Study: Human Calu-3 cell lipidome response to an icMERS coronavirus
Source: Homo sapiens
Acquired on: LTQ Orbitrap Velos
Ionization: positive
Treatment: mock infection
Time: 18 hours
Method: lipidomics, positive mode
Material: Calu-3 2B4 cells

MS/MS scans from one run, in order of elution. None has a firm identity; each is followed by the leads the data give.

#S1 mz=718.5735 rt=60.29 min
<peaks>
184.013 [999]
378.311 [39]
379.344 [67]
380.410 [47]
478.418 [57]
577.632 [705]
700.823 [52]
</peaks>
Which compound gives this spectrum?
Tentative composition C40H81NO7P+. A better scan would help confirm this. Estimated probability 0.90.

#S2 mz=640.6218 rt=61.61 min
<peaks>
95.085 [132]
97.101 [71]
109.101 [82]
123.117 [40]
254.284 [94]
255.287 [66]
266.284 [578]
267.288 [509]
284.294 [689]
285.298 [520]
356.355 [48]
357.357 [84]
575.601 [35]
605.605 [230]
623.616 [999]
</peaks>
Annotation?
Composition C40H82NO4+; not identified further.

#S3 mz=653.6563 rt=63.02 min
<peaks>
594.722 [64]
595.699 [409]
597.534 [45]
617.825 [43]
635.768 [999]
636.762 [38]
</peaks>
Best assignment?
Reads as inorganic or metal-containing ion. Estimated probability 0.65.
